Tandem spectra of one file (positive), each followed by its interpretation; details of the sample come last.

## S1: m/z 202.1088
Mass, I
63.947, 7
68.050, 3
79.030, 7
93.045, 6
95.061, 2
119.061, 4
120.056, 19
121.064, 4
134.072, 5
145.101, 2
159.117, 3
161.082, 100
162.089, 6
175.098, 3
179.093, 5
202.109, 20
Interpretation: Low-mass fragments fit 161.082 C8H9N4+, 134.072 C7H8N3+, 120.056 C6H6N3+, 93.045 C5H5N2+, 79.030 C4H3N2+. Retention time: 8.8 min.

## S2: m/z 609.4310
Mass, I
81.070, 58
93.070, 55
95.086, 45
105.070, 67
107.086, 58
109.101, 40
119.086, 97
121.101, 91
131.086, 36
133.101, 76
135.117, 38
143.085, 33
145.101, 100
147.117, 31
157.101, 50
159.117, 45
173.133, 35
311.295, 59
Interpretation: Low-mass fragments fit 173.133 C13H17+, 159.117 C12H15+, 157.101 C12H13+, 147.117 C11H15+, 145.101 C11H13+, 143.085 C11H11+, 135.117 C10H15+, 133.101 C10H13+, 131.086 C10H11+, 121.101 C9H13+, 119.086 C9H11+, 109.101 C8H13+, 107.086 C8H11+, 105.070 C8H9+, 95.086 C7H11+, 93.070 C7H9+, 81.070 C6H9+. Retention time: 8.7 min.

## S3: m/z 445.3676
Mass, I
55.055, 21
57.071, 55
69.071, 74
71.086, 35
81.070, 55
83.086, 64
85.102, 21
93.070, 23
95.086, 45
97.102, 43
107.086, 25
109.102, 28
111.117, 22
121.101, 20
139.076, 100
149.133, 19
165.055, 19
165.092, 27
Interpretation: Low-mass fragments fit 165.092 C10H13O2+, 149.133 C11H17+, 121.101 C9H13+, 111.117 C8H15+, 109.102 C8H13+, 107.086 C8H11+, 97.102 C7H13+, 95.086 C7H11+, 93.070 C7H9+, 85.102 C6H13+, 83.086 C6H11+, 81.070 C6H9+, 71.086 C5H11+. Retention time: 8.7 min.

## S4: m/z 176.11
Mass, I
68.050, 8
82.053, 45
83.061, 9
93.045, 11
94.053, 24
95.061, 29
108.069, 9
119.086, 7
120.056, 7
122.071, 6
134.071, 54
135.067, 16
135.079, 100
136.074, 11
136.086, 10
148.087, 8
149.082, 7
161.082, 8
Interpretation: No annotation. Retention time: 8.8 min.

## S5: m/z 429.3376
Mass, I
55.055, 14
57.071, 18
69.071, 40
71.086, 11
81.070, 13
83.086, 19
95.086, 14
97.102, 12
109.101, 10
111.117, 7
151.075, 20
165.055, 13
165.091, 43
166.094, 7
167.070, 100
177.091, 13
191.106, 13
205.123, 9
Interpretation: Low-mass fragments fit 111.117 C8H15+, 109.101 C8H13+, 97.102 C7H13+, 95.086 C7H11+, 83.086 C6H11+, 81.070 C6H9+, 71.086 C5H11+, 69.071 C5H9+. Retention time: 8.8 min.

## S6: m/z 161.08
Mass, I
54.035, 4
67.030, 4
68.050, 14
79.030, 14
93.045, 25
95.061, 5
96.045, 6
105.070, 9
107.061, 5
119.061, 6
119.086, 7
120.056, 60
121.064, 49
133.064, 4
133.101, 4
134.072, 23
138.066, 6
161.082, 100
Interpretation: Low-mass fragments fit 107.061 C6H7N2+, 96.045 C5H6NO+, 95.061 C5H7N2+, 93.045 C5H5N2+, 79.030 C4H3N2+. Retention time: 8.8 min.

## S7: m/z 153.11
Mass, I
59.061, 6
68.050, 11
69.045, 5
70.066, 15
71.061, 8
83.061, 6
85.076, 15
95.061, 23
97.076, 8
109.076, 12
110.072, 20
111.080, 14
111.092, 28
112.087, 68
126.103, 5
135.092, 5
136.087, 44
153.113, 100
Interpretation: Low-mass fragments fit 85.076 C4H9N2+, 71.061 C3H7N2+, 70.066 C4H8N+. Often a marker: 70.066 (proline immonium); isomers are possible. Retention time: 8.8 min.

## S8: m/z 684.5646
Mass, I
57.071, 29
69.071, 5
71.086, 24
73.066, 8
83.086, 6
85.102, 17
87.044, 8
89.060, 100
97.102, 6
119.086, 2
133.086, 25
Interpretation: Low-mass fragments fit 133.086 C6H13O3+, 97.102 C7H13+, 89.060 C4H9O2+, 87.044 C4H7O2+, 85.102 C6H13+, 83.086 C6H11+. Often a marker: 133.086 (polyethylene glycol unit), 89.060 (polyethylene glycol unit); isomers are possible. Retention time: 8.8 min.

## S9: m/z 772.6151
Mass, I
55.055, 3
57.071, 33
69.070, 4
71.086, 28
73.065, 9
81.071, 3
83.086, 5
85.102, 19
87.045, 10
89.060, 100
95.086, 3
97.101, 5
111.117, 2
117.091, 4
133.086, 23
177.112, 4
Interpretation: Low-mass fragments fit 133.086 C6H13O3+, 89.060 C4H9O2+, 87.045 C4H7O2+, 85.102 C6H13+, 83.086 C6H11+, 71.086 C5H11+. Often a marker: 133.086 (polyethylene glycol unit), 89.060 (polyethylene glycol unit); isomers are possible. Retention time: 8.8 min.

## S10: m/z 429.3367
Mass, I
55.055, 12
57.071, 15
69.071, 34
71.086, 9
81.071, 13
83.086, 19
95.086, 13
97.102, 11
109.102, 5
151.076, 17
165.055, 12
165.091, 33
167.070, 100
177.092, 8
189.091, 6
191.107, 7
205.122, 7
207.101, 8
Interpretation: Low-mass fragments fit 109.102 C8H13+, 97.102 C7H13+, 95.086 C7H11+, 83.086 C6H11+. Retention time: 8.8 min.

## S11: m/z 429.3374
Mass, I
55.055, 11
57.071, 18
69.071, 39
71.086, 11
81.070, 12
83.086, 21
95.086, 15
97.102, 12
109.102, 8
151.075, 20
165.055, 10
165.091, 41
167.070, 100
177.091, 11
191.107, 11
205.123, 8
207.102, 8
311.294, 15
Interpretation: Low-mass fragments fit 109.102 C8H13+, 97.102 C7H13+, 95.086 C7H11+, 83.086 C6H11+, 81.070 C6H9+. Retention time: 8.7 min.

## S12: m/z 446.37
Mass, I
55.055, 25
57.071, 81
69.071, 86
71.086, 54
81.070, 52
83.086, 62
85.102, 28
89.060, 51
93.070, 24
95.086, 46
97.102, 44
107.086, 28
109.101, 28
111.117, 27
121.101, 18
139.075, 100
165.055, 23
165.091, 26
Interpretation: Tentative composition C29H49O3+. The selected precursor is its M+1 isotope peak. Confidence 0.63. Retention time: 8.7 min.

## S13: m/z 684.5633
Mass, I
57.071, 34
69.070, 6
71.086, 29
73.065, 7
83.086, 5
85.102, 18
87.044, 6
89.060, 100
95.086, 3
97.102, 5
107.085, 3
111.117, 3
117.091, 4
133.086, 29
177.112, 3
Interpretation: Low-mass fragments fit 133.086 C6H13O3+, 89.060 C4H9O2+, 87.044 C4H7O2+, 85.102 C6H13+, 83.086 C6H11+, 73.065 C4H9O+, 71.086 C5H11+, 69.070 C5H9+. Often a marker: 133.086 (polyethylene glycol unit), 89.060 (polyethylene glycol unit); isomers are possible. Retention time: 8.8 min.

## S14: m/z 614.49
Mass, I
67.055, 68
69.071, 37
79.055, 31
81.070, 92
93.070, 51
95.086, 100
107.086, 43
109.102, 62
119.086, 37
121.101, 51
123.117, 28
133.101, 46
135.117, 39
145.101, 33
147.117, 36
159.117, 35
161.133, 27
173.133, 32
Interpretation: Low-mass fragments fit 173.133 C13H17+, 161.133 C12H17+, 159.117 C12H15+, 147.117 C11H15+, 145.101 C11H13+, 135.117 C10H15+, 133.101 C10H13+, 123.117 C9H15+, 121.101 C9H13+, 119.086 C9H11+, 109.102 C8H13+, 107.086 C8H11+, 95.086 C7H11+, 93.070 C7H9+, 81.070 C6H9+, 79.055 C6H7+, 69.071 C5H9+. Retention time: 8.7 min.

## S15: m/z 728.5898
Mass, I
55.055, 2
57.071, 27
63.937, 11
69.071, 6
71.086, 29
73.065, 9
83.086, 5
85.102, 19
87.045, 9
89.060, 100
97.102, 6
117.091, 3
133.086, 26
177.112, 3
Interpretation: Low-mass fragments fit 133.086 C6H13O3+, 97.102 C7H13+, 89.060 C4H9O2+, 87.045 C4H7O2+, 85.102 C6H13+, 83.086 C6H11+, 73.065 C4H9O+, 71.086 C5H11+. Often a marker: 133.086 (polyethylene glycol unit), 89.060 (polyethylene glycol unit); isomers are possible. Retention time: 8.8 min.

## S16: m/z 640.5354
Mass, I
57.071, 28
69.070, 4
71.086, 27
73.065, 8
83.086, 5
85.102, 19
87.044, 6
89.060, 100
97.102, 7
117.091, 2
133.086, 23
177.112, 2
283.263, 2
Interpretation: Low-mass fragments fit 133.086 C6H13O3+, 97.102 C7H13+, 89.060 C4H9O2+, 87.044 C4H7O2+, 85.102 C6H13+, 71.086 C5H11+. Often a marker: 133.086 (polyethylene glycol unit), 89.060 (polyethylene glycol unit); isomers are possible. Retention time: 8.7 min.

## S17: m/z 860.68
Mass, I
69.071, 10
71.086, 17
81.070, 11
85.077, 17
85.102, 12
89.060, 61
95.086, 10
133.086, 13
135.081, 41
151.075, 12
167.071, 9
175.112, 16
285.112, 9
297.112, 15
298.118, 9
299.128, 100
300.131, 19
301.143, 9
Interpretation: Low-mass fragments fit 167.071 C9H11O3+, 135.081 C9H11O+, 133.086 C6H13O3+, 95.086 C7H11+, 89.060 C4H9O2+, 85.102 C6H13+, 85.077 C4H9N2+, 81.070 C6H9+, 69.071 C5H9+. Often a marker: 89.060 (polyethylene glycol unit); isomers are possible. Retention time: 8.7 min.

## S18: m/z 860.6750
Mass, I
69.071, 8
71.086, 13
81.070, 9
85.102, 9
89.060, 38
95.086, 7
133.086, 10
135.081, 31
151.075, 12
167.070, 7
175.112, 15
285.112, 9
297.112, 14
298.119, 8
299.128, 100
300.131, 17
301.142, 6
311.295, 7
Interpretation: Low-mass fragments fit 135.081 C9H11O+, 133.086 C6H13O3+, 95.086 C7H11+, 89.060 C4H9O2+, 85.102 C6H13+, 81.070 C6H9+. Often a marker: 89.060 (polyethylene glycol unit); isomers are possible. Retention time: 8.8 min.

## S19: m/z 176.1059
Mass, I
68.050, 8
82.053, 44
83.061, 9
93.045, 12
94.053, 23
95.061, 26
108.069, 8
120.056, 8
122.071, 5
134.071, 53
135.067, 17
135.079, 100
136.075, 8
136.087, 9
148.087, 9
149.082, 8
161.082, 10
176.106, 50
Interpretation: Low-mass fragments fit 161.082 C8H9N4+, 149.082 C7H9N4+, 148.087 C8H10N3+, 136.087 C7H10N3+, 135.067 C6H7N4+, 134.071 C7H8N3+, 122.071 C6H8N3+, 120.056 C6H6N3+, 68.050 C4H6N+. Retention time: 8.7 min.

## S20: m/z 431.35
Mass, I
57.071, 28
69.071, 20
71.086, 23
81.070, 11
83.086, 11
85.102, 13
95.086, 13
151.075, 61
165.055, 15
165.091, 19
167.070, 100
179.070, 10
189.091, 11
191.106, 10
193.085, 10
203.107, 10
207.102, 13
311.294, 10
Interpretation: Low-mass fragments fit 95.086 C7H11+, 85.102 C6H13+, 83.086 C6H11+, 81.070 C6H9+, 71.086 C5H11+, 69.071 C5H9+. Retention time: 8.8 min.

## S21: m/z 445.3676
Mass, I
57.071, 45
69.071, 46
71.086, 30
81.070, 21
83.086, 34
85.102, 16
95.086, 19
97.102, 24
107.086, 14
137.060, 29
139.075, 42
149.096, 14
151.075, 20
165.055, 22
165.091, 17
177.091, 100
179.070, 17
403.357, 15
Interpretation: Low-mass fragments fit 149.096 C10H13O+, 107.086 C8H11+, 97.102 C7H13+, 95.086 C7H11+, 85.102 C6H13+, 83.086 C6H11+, 81.070 C6H9+, 71.086 C5H11+. Retention time: 8.8 min.

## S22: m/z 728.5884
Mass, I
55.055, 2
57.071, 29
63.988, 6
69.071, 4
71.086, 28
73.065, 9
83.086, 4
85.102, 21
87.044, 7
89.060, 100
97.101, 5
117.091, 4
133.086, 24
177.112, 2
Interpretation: Low-mass fragments fit 133.086 C6H13O3+, 97.101 C7H13+, 89.060 C4H9O2+, 87.044 C4H7O2+, 85.102 C6H13+, 73.065 C4H9O+, 71.086 C5H11+. Often a marker: 133.086 (polyethylene glycol unit), 89.060 (polyethylene glycol unit); isomers are possible. Retention time: 8.7 min.

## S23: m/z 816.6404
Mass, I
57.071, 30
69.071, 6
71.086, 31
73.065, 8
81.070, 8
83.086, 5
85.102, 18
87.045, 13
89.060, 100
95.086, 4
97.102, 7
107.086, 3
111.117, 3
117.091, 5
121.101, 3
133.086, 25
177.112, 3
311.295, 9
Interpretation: Low-mass fragments fit 133.086 C6H13O3+, 97.102 C7H13+, 89.060 C4H9O2+, 87.045 C4H7O2+, 85.102 C6H13+, 83.086 C6H11+, 81.070 C6H9+, 73.065 C4H9O+, 71.086 C5H11+. Often a marker: 133.086 (polyethylene glycol unit), 89.060 (polyethylene glycol unit); isomers are possible. Retention time: 8.8 min.

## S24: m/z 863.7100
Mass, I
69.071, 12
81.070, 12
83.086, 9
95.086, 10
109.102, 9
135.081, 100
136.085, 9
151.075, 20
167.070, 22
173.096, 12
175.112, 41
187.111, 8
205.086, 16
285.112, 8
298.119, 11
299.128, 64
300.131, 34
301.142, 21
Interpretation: Low-mass fragments fit 173.096 C12H13O+, 135.081 C9H11O+, 109.102 C8H13+, 95.086 C7H11+, 83.086 C6H11+, 81.070 C6H9+, 69.071 C5H9+. Retention time: 8.8 min.

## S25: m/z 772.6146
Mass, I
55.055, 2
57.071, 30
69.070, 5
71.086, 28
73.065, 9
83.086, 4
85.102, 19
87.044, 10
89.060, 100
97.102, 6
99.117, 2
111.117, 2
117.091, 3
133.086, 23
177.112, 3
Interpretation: Low-mass fragments fit 133.086 C6H13O3+, 97.102 C7H13+, 89.060 C4H9O2+, 87.044 C4H7O2+, 85.102 C6H13+, 73.065 C4H9O+, 71.086 C5H11+, 69.070 C5H9+. Often a marker: 133.086 (polyethylene glycol unit), 89.060 (polyethylene glycol unit); isomers are possible. Retention time: 8.7 min.

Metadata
Organism or sample type: Euphorbiaceae
Acquired on: Q-Exactive Plus
Preparation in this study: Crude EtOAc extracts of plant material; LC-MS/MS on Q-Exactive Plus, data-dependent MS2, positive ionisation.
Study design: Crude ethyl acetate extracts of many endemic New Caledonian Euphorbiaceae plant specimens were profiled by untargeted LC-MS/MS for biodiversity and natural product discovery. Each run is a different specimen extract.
Method: Q-Exactive Plus, ddMS2, positive mode
Extract: ethyl acetate
Material: plant crude extract
Setting: New Caledonia
Study: New Caledonian Euphorbiaceae part2
